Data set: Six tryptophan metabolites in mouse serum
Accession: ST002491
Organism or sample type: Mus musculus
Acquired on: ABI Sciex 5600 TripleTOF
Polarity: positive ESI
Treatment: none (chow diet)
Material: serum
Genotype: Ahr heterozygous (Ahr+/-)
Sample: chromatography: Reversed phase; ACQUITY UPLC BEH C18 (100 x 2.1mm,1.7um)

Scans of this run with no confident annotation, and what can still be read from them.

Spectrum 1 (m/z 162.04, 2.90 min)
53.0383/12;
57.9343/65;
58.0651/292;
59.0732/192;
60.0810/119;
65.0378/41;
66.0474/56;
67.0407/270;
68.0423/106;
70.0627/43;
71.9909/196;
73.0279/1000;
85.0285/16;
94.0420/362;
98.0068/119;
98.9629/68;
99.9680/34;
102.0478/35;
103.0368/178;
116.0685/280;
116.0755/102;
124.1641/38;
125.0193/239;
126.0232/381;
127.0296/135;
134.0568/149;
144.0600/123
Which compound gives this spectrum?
Low-mass fragments fit 58.0651 C3H8N+.

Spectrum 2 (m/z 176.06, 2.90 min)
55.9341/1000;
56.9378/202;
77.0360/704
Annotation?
Likely inorganic or metal-containing ion. A better scan would help confirm this. The spectrum may be mixed.

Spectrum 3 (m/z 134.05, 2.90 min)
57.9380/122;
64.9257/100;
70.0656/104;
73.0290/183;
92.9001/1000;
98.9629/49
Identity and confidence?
Likely inorganic or metal-containing ion. A better scan would help confirm this.

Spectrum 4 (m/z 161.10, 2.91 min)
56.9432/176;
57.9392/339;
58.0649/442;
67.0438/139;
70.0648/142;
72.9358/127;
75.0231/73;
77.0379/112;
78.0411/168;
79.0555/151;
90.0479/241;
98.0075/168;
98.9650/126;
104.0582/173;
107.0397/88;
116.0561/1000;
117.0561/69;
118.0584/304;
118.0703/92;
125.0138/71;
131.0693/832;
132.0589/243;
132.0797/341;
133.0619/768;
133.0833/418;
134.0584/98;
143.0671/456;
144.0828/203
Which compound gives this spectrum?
Likely inorganic or metal-containing ion. A better scan would help confirm this.

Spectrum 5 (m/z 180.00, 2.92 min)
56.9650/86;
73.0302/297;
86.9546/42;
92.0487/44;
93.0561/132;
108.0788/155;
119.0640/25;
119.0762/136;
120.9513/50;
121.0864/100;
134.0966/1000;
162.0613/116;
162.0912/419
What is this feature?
Likely inorganic or metal-containing ion. A better scan would help confirm this.

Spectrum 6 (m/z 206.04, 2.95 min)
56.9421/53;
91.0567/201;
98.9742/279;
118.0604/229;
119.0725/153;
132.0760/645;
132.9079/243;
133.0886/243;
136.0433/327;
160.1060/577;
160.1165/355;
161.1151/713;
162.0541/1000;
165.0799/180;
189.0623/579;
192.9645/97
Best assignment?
Likely siloxane background ion. A better scan would help confirm this.

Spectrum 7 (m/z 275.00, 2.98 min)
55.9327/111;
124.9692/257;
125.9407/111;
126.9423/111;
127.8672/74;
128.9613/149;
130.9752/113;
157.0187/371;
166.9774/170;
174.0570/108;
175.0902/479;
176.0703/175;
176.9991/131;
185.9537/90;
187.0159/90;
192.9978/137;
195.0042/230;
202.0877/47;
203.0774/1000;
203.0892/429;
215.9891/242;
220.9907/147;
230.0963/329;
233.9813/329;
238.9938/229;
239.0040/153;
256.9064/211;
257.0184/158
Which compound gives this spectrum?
Likely inorganic or metal-containing ion. A better scan would help confirm this.

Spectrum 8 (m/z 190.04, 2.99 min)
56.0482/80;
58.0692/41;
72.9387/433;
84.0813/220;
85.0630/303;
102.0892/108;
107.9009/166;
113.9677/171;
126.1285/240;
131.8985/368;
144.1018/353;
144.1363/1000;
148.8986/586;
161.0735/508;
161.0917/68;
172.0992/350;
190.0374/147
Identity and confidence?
Likely inorganic or metal-containing ion. A better scan would help confirm this.

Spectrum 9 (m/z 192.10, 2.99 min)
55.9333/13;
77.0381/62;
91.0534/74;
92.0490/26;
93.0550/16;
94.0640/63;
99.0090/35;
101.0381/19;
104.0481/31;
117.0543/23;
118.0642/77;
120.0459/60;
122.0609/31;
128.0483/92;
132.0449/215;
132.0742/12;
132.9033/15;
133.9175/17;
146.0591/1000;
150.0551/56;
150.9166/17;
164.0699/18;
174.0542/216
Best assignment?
Likely inorganic or metal-containing ion. A better scan would help confirm this.

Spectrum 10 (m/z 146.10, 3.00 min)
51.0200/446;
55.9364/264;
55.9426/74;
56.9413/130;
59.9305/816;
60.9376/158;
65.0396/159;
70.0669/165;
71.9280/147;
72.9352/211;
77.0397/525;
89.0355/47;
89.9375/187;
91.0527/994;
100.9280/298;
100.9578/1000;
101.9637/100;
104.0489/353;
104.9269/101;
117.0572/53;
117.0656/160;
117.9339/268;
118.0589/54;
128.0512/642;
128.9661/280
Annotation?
Likely inorganic or metal-containing ion. A better scan would help confirm this.

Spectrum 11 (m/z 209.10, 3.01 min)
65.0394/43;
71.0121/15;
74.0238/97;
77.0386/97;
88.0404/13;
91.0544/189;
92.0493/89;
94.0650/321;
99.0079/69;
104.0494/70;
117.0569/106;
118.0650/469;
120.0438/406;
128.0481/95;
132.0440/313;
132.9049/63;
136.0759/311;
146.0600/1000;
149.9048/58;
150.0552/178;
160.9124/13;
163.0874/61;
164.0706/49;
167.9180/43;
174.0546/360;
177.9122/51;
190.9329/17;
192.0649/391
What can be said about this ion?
Likely inorganic or metal-containing ion. A better scan would help confirm this.

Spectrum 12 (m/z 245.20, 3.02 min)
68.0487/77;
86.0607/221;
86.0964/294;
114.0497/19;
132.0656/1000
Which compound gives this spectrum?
Likely inorganic or metal-containing ion. A better scan would help confirm this.

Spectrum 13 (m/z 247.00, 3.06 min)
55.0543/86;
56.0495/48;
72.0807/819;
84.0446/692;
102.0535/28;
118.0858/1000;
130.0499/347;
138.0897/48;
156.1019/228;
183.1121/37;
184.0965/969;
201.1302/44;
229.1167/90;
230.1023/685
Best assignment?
Low-mass fragments fit 55.0543 C4H7+.

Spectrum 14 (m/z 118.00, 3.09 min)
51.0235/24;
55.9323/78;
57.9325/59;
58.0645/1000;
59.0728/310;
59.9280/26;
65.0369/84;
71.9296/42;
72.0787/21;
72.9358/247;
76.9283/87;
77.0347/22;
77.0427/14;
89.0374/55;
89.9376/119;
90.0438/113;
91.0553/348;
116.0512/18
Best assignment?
Likely inorganic or metal-containing ion. A better scan would help confirm this.

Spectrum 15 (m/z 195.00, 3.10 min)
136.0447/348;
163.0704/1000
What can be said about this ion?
Likely inorganic or metal-containing ion. A better scan would help confirm this.

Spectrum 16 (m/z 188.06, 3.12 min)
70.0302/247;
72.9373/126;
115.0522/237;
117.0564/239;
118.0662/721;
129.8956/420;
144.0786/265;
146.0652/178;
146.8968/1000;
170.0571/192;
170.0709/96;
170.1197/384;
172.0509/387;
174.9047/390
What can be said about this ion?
Likely inorganic or metal-containing ion. A better scan would help confirm this.

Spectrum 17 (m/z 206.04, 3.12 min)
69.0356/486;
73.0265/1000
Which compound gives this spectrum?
Likely siloxane background ion. A better scan would help confirm this.

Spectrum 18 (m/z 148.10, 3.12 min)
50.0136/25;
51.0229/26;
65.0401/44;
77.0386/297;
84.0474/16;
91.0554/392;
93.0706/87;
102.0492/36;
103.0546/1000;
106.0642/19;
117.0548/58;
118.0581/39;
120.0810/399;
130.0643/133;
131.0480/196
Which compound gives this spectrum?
Likely inorganic or metal-containing ion. A better scan would help confirm this.

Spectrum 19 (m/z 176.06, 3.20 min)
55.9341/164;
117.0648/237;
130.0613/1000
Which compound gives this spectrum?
Likely inorganic or metal-containing ion. A better scan would help confirm this.
